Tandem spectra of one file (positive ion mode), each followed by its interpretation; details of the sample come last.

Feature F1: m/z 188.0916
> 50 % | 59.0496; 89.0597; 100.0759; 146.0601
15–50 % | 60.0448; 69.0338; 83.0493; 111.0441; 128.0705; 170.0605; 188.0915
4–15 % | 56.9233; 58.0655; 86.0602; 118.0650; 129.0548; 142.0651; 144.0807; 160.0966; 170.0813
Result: Ion C8H14NO4+, likely [M+H]+ of C8H13NO4; structure open. Confidence 0.74. RT 2.2 min.
Fragment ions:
- 58.0655: C3H8N+
- 59.0496: C3H7O+
- 60.0448: C2H6NO+
- 69.0338: C4H5O+
- 83.0493: C5H7O+
- 86.0602: C4H8NO+
- 89.0597: C4H9O2+ loss of C4H5NO2
- 100.0759: C5H10NO+ loss of C3H4O3
- 111.0441: C6H7O2+ loss of C2H7NO2
- 128.0705: C6H10NO2+ loss of C2H4O2
- 129.0548: C6H9O3+ loss of C2H5NO
- 160.0966: C7H14NO3+ loss of CO
- 170.0813: C8H12NO3+ loss of H2O
- 188.0915: C8H14NO4+ (precursor)

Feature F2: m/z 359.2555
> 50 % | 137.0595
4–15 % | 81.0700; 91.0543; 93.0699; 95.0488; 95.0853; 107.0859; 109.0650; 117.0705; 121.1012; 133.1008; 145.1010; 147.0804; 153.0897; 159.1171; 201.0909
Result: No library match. Tentative formulas, best first: C21H36NaO3+ (90% of fragment height). Low-mass fragments fit 159.1171 C12H15+, 145.1010 C11H13+, 133.1008 C10H13+, 121.1012 C9H13+, 117.0705 C9H9+, 109.0650 C7H9O+, 107.0859 C8H11+, 95.0853 C7H11+, 95.0488 C6H7O+, 93.0699 C7H9+, 91.0543 C7H7+, 81.0700 C6H9+. RT 4.2 min.

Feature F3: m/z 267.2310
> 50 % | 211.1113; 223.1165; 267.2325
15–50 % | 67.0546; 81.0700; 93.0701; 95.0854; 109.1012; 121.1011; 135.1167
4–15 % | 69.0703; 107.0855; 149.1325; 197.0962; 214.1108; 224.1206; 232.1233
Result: The ion is C17H31O2+. Confidence 0.99. RT 4.9 min.
Fragment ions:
- 67.0546: C5H7+
- 69.0703: C5H9+
- 81.0700: C6H9+
- 93.0701: C7H9+
- 95.0854: C7H11+
- 107.0855: C8H11+
- 109.1012: C8H13+
- 121.1011: C9H13+
- 135.1167: C10H15+
- 149.1325: C11H17+
- 267.2325: C17H31O2+ (precursor)

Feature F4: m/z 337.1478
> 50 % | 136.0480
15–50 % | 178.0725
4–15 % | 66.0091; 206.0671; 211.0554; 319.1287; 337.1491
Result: Ion C13H22N4NaO5+, likely [M+Na]+ of C13H22N4O5; structure open. This ion alone may not settle the call. Confidence 0.80. RT 2.2 min.
Fragment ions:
- 136.0480: C4H7N3NaO+
- 206.0671: C8H11N2NaO3+•
- 337.1491: C13H22N4NaO5+ (precursor)

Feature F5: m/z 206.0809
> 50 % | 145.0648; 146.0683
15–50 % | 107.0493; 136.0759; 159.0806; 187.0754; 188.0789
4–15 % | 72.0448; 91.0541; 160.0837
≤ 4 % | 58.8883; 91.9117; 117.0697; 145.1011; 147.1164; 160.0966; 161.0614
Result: Tentative composition C11H12NO3+. Confidence 0.81. RT 3.2 min.
Fragment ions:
- 72.0448: C3H6NO+
- 91.0541: C7H7+
- 107.0493: C7H7O+ loss of C4H5NO2
- 136.0759: C8H10NO+ loss of C3H2O2
- 145.0648: C10H9O+ loss of CH3NO2

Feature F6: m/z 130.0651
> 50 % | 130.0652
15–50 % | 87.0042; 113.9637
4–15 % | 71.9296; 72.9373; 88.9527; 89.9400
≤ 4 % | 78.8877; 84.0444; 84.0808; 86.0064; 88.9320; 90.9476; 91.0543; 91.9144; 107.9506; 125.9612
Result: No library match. No formula scored well. RT 5.8 min.

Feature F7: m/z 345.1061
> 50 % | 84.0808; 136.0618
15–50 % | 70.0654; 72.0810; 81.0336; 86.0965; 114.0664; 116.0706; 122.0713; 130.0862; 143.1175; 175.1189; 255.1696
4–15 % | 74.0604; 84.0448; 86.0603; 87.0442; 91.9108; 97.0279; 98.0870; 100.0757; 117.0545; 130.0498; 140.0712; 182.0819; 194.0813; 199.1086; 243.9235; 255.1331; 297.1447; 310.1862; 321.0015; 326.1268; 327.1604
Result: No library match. No formula scored well. Low-mass fragments fit 136.0618 C5H6N5+, 130.0862 C6H12NO2+, 130.0498 C5H8NO3+, 122.0713 C6H8N3+, 117.0545 C5H9O3+, 116.0706 C5H10NO2+, 114.0664 C4H8N3O+, 100.0757 C5H10NO+, 87.0442 C4H7O2+, 86.0965 C5H12N+, 86.0603 C4H8NO+, 84.0808 C5H10N+, 81.0336 C5H5O+, 72.0810 C4H10N+, 70.0654 C4H8N+. RT 0.3 min.

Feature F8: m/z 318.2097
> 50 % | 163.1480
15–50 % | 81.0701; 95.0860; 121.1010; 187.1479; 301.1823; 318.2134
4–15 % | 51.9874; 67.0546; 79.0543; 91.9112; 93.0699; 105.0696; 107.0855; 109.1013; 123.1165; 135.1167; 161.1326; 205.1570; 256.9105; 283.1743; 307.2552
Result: Ion C16H32NO3S+, likely [M+NH4]+ of C16H28O3S; structure open. Confidence 0.80. RT 3.8 min.
Fragment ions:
- 67.0546: C5H7+
- 79.0543: C6H7+
- 81.0701: C6H9+
- 93.0699: C7H9+
- 95.0860: C7H11+
- 105.0696: C8H9+
- 107.0855: C8H11+
- 109.1013: C8H13+
- 121.1010: C9H13+
- 123.1165: C9H15+
- 135.1167: C10H15+
- 161.1326: C12H17+
- 163.1480: C12H19+
- 187.1479: C14H19+
- 301.1823: C16H29O3S+ loss of NH3
- 318.2134: C16H32NO3S+ (precursor)

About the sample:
Species: Mus musculus
Mass spectrometer: Q Exactive
Study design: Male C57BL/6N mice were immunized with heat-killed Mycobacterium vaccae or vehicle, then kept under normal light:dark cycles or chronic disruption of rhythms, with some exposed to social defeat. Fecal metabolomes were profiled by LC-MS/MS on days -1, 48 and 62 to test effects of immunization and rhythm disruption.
Time: day -1
Treatment: vehicle (borate-buffered saline)
Social defeat: SD
Method: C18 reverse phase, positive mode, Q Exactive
Setting: chronic disruption of rhythms
Strain: C57BL/6N
Material: feces
Latitude and longitude as deposited: 40.10 N, 107.25 W
Title: ONR Primary - Stool
Tags: GNPS, stool, sleep, metabolomics
MassIVE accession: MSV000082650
